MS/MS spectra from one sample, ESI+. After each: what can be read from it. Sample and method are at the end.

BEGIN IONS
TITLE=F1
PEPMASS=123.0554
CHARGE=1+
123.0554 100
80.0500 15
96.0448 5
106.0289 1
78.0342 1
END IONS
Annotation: [M+H]+ of C6H6N2O; best candidate, uncertain: Nicotinamide, NC(=O)c1cccnc1. Retention time: 1190 s. CE 30.
Peaks: m/z 78.0342 C5H4N+ loss of CH3NO; m/z 80.0500 C5H6N+ loss of HNCO; m/z 96.0448 C5H6NO+ loss of HCN; m/z 106.0289 C6H4NO+ loss of NH3; m/z 123.0554 precursor
Structure candidates for C6H6N2O [M+H]+, most likely first: Nicotinamide, NC(=O)c1cccnc1, p=0.65; other, p=0.35

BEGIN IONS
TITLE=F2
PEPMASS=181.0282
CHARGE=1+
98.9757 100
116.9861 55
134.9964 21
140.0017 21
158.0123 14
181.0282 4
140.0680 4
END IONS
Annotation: Likely calcium adduct ion: CaC6H9N2O2+. Retention time: 1190 s. CE 30.

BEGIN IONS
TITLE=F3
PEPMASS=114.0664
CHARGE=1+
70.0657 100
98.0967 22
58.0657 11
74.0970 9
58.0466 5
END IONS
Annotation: C4H8N3O+; most likely C4H7N3O as [M+H]+. No structure assigned. Retention time: 1190 s. CE 30.

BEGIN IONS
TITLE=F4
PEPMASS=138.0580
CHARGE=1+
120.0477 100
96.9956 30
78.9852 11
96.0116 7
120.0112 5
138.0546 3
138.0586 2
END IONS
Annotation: Losses from the precursor: H2O to 120.0477, C3H9N to 78.9852. Retention time: 1191 s. CE 30.

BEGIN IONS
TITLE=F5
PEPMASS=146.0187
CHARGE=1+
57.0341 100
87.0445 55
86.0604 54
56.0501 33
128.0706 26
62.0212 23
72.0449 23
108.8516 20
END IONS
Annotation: No annotation. Retention time: 1191 s. CE 30.

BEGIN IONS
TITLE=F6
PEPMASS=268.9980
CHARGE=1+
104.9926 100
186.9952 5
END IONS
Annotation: Likely salt cluster ion: C6H9O6Na4+. Retention time: 1193 s. CE 30.

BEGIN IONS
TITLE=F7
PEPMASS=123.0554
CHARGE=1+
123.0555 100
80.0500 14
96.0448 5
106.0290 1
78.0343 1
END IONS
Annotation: [M+H]+ of C6H6N2O; best candidate, uncertain: Nicotinamide, NC(=O)c1cccnc1. Likely class: Pyridines and derivatives. Retention time: 1194 s. CE 30.
Peaks: m/z 78.0343 C5H4N+ loss of CH3NO; m/z 80.0500 C5H6N+ loss of HNCO; m/z 96.0448 C5H6NO+ loss of HCN; m/z 106.0290 C6H4NO+ loss of NH3; m/z 123.0555 precursor
Structure candidates for C6H6N2O [M+H]+, most likely first: Nicotinamide, NC(=O)c1cccnc1, p=0.65; other, p=0.35

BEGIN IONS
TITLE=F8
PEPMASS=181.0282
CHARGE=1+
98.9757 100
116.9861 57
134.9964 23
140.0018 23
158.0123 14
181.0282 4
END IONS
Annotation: Likely calcium adduct ion: CaC6H9N2O2+. Retention time: 1194 s. CE 30.

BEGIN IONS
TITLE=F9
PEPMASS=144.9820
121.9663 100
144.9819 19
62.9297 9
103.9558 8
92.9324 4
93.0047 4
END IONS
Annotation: Reads as inorganic or metal-containing ion. Retention time: 1194 s. CE 30.

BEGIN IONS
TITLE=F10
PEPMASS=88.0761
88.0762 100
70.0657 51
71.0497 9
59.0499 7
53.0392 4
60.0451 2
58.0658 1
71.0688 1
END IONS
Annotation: C4H10NO+; most likely C4H9NO as [M+H]+. No structure assigned. Retention time: 1194 s. CE 30.
Peaks: m/z 53.0392 C4H5+ loss of H2O + NH3; m/z 59.0499 C3H7O+ loss of CH3N; m/z 70.0657 C4H8N+ loss of H2O; m/z 71.0497 C4H7O+ loss of NH3; m/z 88.0762 precursor
Structure candidates for C4H9NO [M+H]+, most likely first: 3-aminobut-3-en-2-ol, C=C(N)C(C)O, p=0.12; 1-aminobut-3-en-1-ol, C=CCC(N)O, p=0.04; 2-methylazetidin-2-ol, CC1(O)CCN1, p=0.04; other, p=0.80

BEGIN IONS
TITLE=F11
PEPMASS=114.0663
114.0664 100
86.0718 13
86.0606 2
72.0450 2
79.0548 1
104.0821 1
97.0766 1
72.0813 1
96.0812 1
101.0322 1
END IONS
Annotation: Tentatively Creatinine, CN1CC(=O)NC1=N or a related isomer (C4H7N3O, [M+H]+). Retention time: 1195 s. CE 30.
Peaks: m/z 72.0450 C3H6NO+ loss of CH2N2; m/z 86.0718 C3H8N3+ loss of CO; m/z 114.0664 precursor
Structure candidates, most likely first: Creatinine, CN1CC(=O)NC1=N as [M+H]+, p=0.38; Creatine, CN(CC(=O)O)C(=N)N as [M+H-H2O]+, p=0.07; other, p=0.55

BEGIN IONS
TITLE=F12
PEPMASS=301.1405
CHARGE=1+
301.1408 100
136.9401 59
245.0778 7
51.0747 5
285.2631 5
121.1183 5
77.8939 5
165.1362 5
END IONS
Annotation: Best ion formula, uncertain: C16H22NaO4+. Retention time: 1195 s. CE 30.

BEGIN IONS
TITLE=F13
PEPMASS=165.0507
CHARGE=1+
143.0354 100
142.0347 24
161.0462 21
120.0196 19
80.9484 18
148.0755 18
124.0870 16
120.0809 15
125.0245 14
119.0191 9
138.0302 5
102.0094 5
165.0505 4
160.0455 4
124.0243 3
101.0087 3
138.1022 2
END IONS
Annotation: Likely magnesium adduct ion: MgC6H9N2O2+. This scan alone may not settle the call. Retention time: 1195 s. CE 30.

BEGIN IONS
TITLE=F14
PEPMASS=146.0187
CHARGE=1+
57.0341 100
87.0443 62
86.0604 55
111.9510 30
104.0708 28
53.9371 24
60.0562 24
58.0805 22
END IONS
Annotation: Unassigned. Retention time: 1195 s. CE 30.

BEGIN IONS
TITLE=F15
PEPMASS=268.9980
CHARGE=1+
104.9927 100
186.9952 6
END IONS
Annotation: Likely salt cluster ion: C6H9O6Na4+. Retention time: 1197 s. CE 30.

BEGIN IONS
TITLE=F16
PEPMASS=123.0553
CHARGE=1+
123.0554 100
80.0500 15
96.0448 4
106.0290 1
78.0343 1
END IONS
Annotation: [M+H]+ of C6H6N2O; best candidate, uncertain: Nicotinamide, NC(=O)c1cccnc1. Likely class: Pyridines and derivatives. Retention time: 1197 s. CE 30.
Peaks: m/z 80.0500 C5H6N+ loss of HNCO; m/z 96.0448 C5H6NO+ loss of HCN; m/z 106.0290 C6H4NO+ loss of NH3; m/z 123.0554 precursor
Structure candidates for C6H6N2O [M+H]+, most likely first: Nicotinamide, NC(=O)c1cccnc1, p=0.64; other, p=0.36

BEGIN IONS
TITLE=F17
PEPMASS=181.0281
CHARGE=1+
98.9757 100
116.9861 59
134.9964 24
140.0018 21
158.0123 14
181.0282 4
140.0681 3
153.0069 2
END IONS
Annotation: Likely calcium adduct ion: CaC6H9N2O2+. Retention time: 1197 s. CE 30.

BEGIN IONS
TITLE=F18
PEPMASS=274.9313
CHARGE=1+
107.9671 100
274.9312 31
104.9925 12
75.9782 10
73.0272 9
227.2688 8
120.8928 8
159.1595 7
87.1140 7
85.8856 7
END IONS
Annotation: Reads as inorganic or metal-containing ion. This scan alone may not settle the call. Retention time: 1198 s. CE 30.

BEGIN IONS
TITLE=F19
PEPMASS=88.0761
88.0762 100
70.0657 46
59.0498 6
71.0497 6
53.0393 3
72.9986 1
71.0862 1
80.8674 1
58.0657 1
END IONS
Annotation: C4H10NO+; most likely C4H9NO as [M+H]+. No structure assigned. Retention time: 1198 s. CE 30.
Peaks: m/z 53.0393 C4H5+ loss of H2O + NH3; m/z 59.0498 C3H7O+ loss of CH3N; m/z 70.0657 C4H8N+ loss of H2O; m/z 71.0497 C4H7O+ loss of NH3; m/z 88.0762 precursor
Structure candidates for C4H9NO [M+H]+, most likely first: 3-aminobut-3-en-2-ol, C=C(N)C(C)O, p=0.12; 1-aminobut-3-en-1-ol, C=CCC(N)O, p=0.04; 2-methylazetidin-2-ol, CC1(O)CCN1, p=0.04; other, p=0.80

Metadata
Sample origin: Mus musculus
Acquired on: Thermo Q Exactive HF-X Orbitrap
Method: HILIC positive mode
Material: Liver
Treatment: fed (control)
Genotype: wild type
Extract: acetonitrile/methanol/water 4/4/2
Project: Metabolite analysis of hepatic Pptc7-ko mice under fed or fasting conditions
